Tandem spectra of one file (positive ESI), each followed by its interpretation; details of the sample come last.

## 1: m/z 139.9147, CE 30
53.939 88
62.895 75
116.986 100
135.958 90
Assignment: Reads as inorganic or metal-containing ion. Estimated probability 0.65. Retention 351 s.

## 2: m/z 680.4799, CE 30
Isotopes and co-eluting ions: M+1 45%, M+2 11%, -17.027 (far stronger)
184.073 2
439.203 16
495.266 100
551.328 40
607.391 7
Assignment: Tentatively Tris(2,4-di-tert-butylphenyl)phosphate, CC(C)(C)c1ccc(OP(=O)(Oc2ccc(C(C)(C)C)cc2C(C)(C)C)Oc2ccc(C(C)(C)C)cc2C(C)(C)C)c(C(C)(C)C)c1 or a related isomer (C42H63O4P, [M+NH4]+). Estimated probability 0.63. Retention 353 s.
Possible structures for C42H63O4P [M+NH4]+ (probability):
- Tris(2,4-di-tert-butylphenyl)phosphate, CC(C)(C)c1ccc(OP(=O)(Oc2ccc(C(C)(C)C)cc2C(C)(C)C)Oc2ccc(C(C)(C)C)cc2C(C)(C)C)c(C(C)(C)C)c1 (31%)
- not listed (69%)
Peak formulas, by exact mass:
- 495.266 C30H40O4P+
- 551.328 C34H48O4P+
- 607.391 C38H56O4P+ (C4H11N lost)

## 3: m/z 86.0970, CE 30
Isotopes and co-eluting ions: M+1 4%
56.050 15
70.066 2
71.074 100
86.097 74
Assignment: Ion formula probably C5H12N+. Estimated probability 0.84. Retention 353 s.
Possible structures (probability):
- n,n,n-trimethylethenaminium, C=C[N+](C)(C)C as [M]+ (17%)
- diethyl(methanidylidene)azanium, [CH-]=[N+](CC)CC as [M+H]+ (7%)
- N-ethenyl-N-methylethanamine, C=CN(C)CC as [M+H]+ (3%)
- not listed (73%)
Peak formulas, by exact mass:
- 56.050 C3H6N+ (C2H6 lost)
- 86.097 C5H12N+ precursor

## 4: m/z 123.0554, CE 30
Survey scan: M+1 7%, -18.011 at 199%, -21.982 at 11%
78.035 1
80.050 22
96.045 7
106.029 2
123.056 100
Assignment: [M+H]+ of C6H6N2O; probably Nicotinamide, NC(=O)c1cccnc1 or a near isomer. Estimated probability 0.73. Retention 354 s.
Possible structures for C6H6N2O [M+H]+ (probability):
- Nicotinamide, NC(=O)c1cccnc1 (45%)
- not listed (55%)
Peak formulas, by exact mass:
- 78.035 C5H4N+ (CH3NO lost)
- 80.050 C5H6N+ (HNCO lost)
- 96.045 C5H6NO+ (HCN lost)
- 106.029 C6H4NO+ (NH3 lost)
- 123.056 C6H7N2O+ precursor

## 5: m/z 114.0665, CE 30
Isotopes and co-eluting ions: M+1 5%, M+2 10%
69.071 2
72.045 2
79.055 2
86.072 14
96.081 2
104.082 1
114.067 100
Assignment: Tentatively Creatinine, CN1CC(=O)NC1=N or a related isomer (C4H7N3O, [M+H]+). Estimated probability 0.53. Retention 354 s.
Possible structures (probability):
- Creatinine, CN1CC(=O)NC1=N as [M+H]+ (27%)
- Creatine, CN(CC(=O)O)C(=N)N as [M+H-H2O]+ (7%)
- not listed (66%)
Peak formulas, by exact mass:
- 72.045 C3H6NO+ (CH2N2 lost)
- 86.072 C3H8N3+ (CO lost)
- 114.067 C4H8N3O+ precursor

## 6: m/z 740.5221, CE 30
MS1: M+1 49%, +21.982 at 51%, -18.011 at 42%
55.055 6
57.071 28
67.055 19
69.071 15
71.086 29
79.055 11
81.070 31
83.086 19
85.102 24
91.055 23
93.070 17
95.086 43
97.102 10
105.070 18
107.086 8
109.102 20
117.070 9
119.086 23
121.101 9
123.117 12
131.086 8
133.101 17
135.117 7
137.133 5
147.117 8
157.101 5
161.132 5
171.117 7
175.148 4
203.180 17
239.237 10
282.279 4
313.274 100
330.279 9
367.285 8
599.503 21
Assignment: Composition C41H75NO8P+; not identified further. Class: Glycerophospholipids. Estimated probability 1.00. Retention 356 s.
Peak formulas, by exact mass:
- 55.055 C4H7+
- 57.071 C4H9+
- 67.055 C5H7+
- 69.071 C5H9+
- 71.086 C5H11+
- 79.055 C6H7+
- 81.070 C6H9+
- 83.086 C6H11+
- 85.102 C6H13+
- 91.055 C7H7+
- 93.070 C7H9+
- 95.086 C7H11+
- 97.102 C7H13+
- 105.070 C8H9+
- 107.086 C8H11+
- 109.102 C8H13+
- 117.070 C9H9+
- 119.086 C9H11+
- 121.101 C9H13+
- 123.117 C9H15+
- 131.086 C10H11+
- 133.101 C10H13+
- 135.117 C10H15+
- 137.133 C10H17+
- 147.117 C11H15+
- 157.101 C12H13+
- 161.132 C12H17+
- 171.117 C13H15+
- 175.148 C13H19+
- 203.180 C15H23+
- 282.279 C18H36NO+
- 367.285 C22H39O4+

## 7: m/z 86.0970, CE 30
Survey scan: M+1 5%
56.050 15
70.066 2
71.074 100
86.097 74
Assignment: Ion formula probably C5H12N+. Estimated probability 0.84. Retention 357 s.
Possible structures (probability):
- n,n,n-trimethylethenaminium, C=C[N+](C)(C)C as [M]+ (17%)
- diethyl(methanidylidene)azanium, [CH-]=[N+](CC)CC as [M+H]+ (7%)
- N-ethenyl-N-methylethanamine, C=CN(C)CC as [M+H]+ (3%)
- not listed (73%)
Peak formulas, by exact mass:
- 56.050 C3H6N+ (C2H6 lost)
- 86.097 C5H12N+ precursor

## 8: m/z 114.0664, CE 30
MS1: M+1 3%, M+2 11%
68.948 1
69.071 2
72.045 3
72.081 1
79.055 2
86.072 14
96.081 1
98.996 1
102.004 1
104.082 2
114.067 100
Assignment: Tentatively Creatinine, CN1CC(=O)NC1=N or a related isomer (C4H7N3O, [M+H]+). Estimated probability 0.53. Retention 358 s.
Possible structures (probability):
- Creatinine, CN1CC(=O)NC1=N as [M+H]+ (27%)
- Creatine, CN(CC(=O)O)C(=N)N as [M+H-H2O]+ (7%)
- not listed (66%)
Peak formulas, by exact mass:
- 72.045 C3H6NO+ (CH2N2 lost)
- 86.072 C3H8N3+ (CO lost)
- 114.067 C4H8N3O+ precursor

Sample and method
Sample origin: Mus musculus
Mass spectrometer: Thermo Q Exactive HF-X Orbitrap
Treatment: fed (control)
Extract: acetonitrile/methanol/water 4/4/2
Material: Liver
Genotype: wild type
Method: HILIC positive mode
This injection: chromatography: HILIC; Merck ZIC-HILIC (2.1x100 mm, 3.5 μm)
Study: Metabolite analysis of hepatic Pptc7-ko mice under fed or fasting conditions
